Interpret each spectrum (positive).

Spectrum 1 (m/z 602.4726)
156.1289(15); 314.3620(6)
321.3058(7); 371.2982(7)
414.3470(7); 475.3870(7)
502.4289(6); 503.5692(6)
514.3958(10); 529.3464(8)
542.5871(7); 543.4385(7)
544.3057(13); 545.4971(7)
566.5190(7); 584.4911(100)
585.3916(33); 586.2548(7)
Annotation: Best ion formula, uncertain: C37H64NO5+. A better scan would help confirm this. Much of the strong signal is not assigned to this ion. tR 4924 s.

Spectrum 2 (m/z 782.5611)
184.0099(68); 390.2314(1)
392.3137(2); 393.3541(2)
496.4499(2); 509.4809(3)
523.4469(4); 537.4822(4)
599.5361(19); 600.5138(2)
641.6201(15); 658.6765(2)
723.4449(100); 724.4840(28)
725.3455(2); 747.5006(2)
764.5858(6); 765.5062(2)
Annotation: Best ion formula, uncertain: C44H81NO8P+. tR 4929 s.

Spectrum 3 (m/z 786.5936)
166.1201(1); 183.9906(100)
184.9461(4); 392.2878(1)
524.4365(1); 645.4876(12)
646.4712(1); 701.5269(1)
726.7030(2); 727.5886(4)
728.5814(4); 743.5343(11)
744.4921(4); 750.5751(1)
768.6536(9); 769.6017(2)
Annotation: Best ion formula, uncertain: C44H85NO8P+. A better scan would help confirm this. tR 4934 s.
Peak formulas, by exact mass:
- m/z 183.9906 C7H5O4P+•
- m/z 184.9461 C2H2O8P+

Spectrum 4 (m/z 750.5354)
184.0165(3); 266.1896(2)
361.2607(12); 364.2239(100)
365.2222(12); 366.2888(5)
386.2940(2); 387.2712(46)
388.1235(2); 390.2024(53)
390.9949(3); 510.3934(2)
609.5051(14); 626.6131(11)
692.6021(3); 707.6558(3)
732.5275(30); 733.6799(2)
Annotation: Best ion formula, uncertain: C43H77NO7P+. A better scan would help confirm this. tR 4952 s.
Peak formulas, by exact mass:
- m/z 365.2222 C21H34O3P+
- m/z 732.5275 C43H75NO6P+ (H2O lost)

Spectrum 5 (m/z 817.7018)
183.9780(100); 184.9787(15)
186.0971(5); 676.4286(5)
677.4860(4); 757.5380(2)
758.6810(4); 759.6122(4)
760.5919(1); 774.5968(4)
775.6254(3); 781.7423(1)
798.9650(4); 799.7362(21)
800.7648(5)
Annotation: Best ion formula, uncertain: C47H96N2O6P+. The selected precursor is its M+2 isotope peak. tR 4963 s.

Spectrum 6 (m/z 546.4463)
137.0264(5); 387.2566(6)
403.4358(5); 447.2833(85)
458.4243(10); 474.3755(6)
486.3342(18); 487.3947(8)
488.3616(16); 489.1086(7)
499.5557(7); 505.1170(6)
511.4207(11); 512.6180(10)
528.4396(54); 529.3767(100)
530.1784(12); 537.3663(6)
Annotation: Best ion formula, uncertain: C34H60NO4+. Much of the strong signal is not assigned to this ion. tR 4964 s.

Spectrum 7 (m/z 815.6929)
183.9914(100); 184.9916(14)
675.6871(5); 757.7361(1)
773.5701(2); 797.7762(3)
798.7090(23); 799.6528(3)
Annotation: Tentatively the lipid SM 42:1;O2 (C47H96N2O6P, [M]+). tR 4967 s.
Peak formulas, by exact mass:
- m/z 183.9914 C7H5O4P+•

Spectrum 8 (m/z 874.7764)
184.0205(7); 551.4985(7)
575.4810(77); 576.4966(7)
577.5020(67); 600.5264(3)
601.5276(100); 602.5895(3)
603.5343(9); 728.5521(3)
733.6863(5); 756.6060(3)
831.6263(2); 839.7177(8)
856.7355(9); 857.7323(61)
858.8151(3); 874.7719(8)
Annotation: Best ion formula, uncertain: C55H104NO6+. tR 4981 s.

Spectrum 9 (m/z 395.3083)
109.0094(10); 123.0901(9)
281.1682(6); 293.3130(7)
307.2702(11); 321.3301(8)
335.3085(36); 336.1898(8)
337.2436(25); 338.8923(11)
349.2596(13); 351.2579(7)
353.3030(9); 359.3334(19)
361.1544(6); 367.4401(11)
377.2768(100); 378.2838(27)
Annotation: Precursor loses NH3 to 378.2838, HCl to 359.3334. Formula: undetermined. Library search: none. tR 4984 s.

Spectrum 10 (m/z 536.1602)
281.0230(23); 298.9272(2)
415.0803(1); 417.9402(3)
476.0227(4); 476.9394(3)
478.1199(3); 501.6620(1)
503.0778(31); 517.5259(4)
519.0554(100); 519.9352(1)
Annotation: Reads as siloxane background ion. A better scan would help confirm this. tR 4991 s.

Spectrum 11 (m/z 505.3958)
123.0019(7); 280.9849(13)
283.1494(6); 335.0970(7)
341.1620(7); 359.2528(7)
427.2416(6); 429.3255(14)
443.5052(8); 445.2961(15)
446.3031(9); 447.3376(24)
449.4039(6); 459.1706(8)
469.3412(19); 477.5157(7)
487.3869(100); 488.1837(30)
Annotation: Best ion formula, uncertain: C30H53N2O4+. tR 4994 s.

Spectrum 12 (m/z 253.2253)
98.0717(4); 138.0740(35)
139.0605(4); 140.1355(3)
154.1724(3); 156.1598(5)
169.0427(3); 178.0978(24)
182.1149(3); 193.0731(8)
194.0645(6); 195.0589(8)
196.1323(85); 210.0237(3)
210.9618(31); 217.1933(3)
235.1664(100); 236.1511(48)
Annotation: Composition C15H29N2O+; not identified further. A better scan would help confirm this. Much of the strong signal is not assigned to this ion. tR 4998 s.

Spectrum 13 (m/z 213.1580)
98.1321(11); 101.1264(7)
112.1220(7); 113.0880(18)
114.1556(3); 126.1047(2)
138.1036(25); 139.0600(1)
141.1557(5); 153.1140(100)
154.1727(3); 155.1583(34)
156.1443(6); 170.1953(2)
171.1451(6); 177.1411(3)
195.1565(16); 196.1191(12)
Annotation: Best ion formula, uncertain: C11H21N2O2+. tR 5011 s.

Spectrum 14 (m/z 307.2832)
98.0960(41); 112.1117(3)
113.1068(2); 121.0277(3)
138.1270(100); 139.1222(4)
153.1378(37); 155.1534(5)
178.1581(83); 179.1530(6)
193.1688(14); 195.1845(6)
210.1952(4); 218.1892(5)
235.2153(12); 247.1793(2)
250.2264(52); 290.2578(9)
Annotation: [M+H]+ of C18H34N4; a weak lead is CCC1CC(=NN=C2CC(C)(C)NC(C)(C)C2)CC(C)(C)N1 or something close to it. tR 5034 s.
Structure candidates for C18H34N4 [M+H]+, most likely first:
- CC1(C)CC(=NN=C2CC(C)(C)NC(C)(C)C2)CC(C)(C)N1: 0.22
- CCC1CC(=NN=C2CC(C)(C)NC(C)(C)C2)CC(C)(C)N1: 0.09
- other: 0.69
Peak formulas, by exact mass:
- m/z 98.0960 C6H12N+
- m/z 138.1270 C9H16N+
- m/z 139.1222 C8H15N2+
- m/z 153.1378 C9H17N2+
- m/z 155.1534 C9H19N2+
- m/z 178.1581 C12H20N+
- m/z 179.1530 C11H19N2+
- m/z 193.1688 C12H21N2+
- m/z 195.1845 C12H23N2+
- m/z 210.1952 C12H24N3+ (C6H11N lost)
- m/z 218.1892 C15H24N+ (C3H11N3 lost)
- m/z 235.2153 C15H27N2+ (C3H8N2 lost)
- m/z 250.2264 C15H28N3+ (C3H7N lost)
- m/z 290.2578 C18H32N3+ (NH3 lost)

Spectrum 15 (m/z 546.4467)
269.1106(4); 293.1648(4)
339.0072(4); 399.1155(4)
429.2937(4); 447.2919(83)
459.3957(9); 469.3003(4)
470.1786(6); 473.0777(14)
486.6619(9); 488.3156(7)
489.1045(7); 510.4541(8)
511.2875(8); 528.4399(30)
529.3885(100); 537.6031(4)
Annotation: Best ion formula, uncertain: C34H60NO4+. Much of the strong signal is not assigned to this ion. tR 5040 s.

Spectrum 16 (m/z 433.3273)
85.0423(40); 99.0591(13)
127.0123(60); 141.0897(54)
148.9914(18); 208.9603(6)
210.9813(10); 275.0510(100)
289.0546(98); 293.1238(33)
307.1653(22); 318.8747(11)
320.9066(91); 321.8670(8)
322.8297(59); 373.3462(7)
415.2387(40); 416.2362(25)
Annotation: Best ion formula, uncertain: C27H45O4+. Much of the strong signal is not assigned to this ion. tR 5072 s.

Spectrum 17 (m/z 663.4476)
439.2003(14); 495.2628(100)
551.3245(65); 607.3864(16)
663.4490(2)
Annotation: Likely Tris(2,4-di-tert-butylphenyl)phosphate, CC(C)(C)c1ccc(OP(=O)(Oc2ccc(C(C)(C)C)cc2C(C)(C)C)Oc2ccc(C(C)(C)C)cc2C(C)(C)C)c(C(C)(C)C)c1 or a close isomer (C42H63O4P, [M+H]+). Likely class: Organic phosphoric acids and derivatives. tR 5093 s.
Structure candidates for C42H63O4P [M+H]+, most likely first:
- Tris(2,4-di-tert-butylphenyl)phosphate, CC(C)(C)c1ccc(OP(=O)(Oc2ccc(C(C)(C)C)cc2C(C)(C)C)Oc2ccc(C(C)(C)C)cc2C(C)(C)C)c(C(C)(C)C)c1: 0.40
- tris(3,5-ditert-butylphenyl) phosphate, CC(C)(C)c1cc(OP(=O)(Oc2cc(C(C)(C)C)cc(C(C)(C)C)c2)Oc2cc(C(C)(C)C)cc(C(C)(C)C)c2)cc(C(C)(C)C)c1: 0.04
- other: 0.56
Peak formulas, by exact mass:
- m/z 439.2003 C26H32O4P+
- m/z 495.2628 C30H40O4P+
- m/z 551.3245 C34H48O4P+
- m/z 607.3864 C38H56O4P+ (C4H8 lost)
- m/z 663.4490 C42H64O4P+ (precursor)

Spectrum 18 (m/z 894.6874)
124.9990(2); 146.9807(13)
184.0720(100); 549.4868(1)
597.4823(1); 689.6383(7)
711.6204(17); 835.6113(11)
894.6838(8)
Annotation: Likely the lipid PC 44:4 (C52H96NO8P, [M+H]+). tR 5117 s.
Peak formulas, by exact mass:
- m/z 184.0720 C5H15NO4P+
- m/z 689.6383 C45H85O4+
- m/z 894.6838 C52H97NO8P+ (precursor)

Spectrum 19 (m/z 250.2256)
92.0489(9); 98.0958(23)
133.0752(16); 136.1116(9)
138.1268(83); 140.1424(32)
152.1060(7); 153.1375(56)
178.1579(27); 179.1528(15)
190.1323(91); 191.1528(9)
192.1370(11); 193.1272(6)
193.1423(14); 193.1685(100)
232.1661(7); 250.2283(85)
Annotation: Small ions: 153.1375 C9H17N2+, 140.1424 C9H18N+, 138.1268 C9H16N+, 136.1116 C9H14N+, 98.0958 C6H12N+, 92.0489 C6H6N+. Formula: undetermined. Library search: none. tR 5121 s.

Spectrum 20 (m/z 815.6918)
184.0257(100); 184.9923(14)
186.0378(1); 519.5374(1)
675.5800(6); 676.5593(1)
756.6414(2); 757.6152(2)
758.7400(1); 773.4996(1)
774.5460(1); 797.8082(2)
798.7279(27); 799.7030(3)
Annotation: Best ion formula, uncertain: C47H96N2O6P+. This ion alone may not settle the call. tR 5123 s.

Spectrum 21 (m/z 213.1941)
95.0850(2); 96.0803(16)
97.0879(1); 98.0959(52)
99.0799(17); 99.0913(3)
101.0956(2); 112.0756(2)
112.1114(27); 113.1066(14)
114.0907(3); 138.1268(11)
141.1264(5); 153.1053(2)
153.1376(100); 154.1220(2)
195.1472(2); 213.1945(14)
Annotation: Ion C12H25N2O+, likely [M+H]+ of C12H24N2O; structure open. tR 5142 s.
Peak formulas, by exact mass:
- m/z 96.0803 C6H10N+
- m/z 98.0959 C6H12N+
- m/z 99.0799 C6H11O+
- m/z 112.1114 C7H14N+
- m/z 113.1066 C6H13N2+
- m/z 138.1268 C9H16N+ (C3H9NO lost)
- m/z 141.1264 C9H17O+ (C3H8N2 lost)
- m/z 153.1376 C9H17N2+ (C3H8O lost)
- m/z 213.1945 C12H25N2O+ (precursor)

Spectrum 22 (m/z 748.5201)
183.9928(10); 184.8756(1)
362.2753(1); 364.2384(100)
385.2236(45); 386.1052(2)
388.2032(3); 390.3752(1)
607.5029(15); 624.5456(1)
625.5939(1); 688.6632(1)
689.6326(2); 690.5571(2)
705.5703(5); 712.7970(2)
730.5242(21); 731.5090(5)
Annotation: Precursor loses C2H8NO4P to 607.5029. Formula candidates: C43H75NO7P+ (score 0.48, explains 58%); C41H76NNaO7P+ (score 0.17, explains 62%). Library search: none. tR 5153 s.

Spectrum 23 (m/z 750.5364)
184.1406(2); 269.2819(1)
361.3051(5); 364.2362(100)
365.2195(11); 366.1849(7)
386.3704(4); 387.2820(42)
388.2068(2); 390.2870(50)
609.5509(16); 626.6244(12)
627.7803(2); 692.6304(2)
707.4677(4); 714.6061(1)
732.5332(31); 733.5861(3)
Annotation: Composition C43H77NO7P+; not identified further. Likely class: Glycerophospholipids. A better scan would help confirm this. tR 5154 s.

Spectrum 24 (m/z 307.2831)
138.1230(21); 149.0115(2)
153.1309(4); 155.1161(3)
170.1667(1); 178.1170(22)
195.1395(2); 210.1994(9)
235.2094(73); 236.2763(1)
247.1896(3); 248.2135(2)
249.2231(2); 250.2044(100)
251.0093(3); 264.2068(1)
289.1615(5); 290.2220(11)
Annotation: Composition C18H35N4+; not identified further. A better scan would help confirm this. Much of the strong signal is not assigned to this ion. tR 5168 s.

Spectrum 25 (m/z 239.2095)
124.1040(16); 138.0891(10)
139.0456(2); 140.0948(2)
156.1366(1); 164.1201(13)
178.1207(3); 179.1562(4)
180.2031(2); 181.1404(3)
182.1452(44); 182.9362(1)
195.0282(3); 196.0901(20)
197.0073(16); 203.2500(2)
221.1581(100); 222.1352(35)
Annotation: Composition C14H27N2O+; not identified further. A better scan would help confirm this. Much of the strong signal is not assigned to this ion. tR 5171 s.

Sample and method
Source: Mus musculus
Run details: strain: C57BL/6J; material: lung; method: LC-MS/MS lipidomics, HSS T3 column, Velos Orbitrap, positive mode
Project: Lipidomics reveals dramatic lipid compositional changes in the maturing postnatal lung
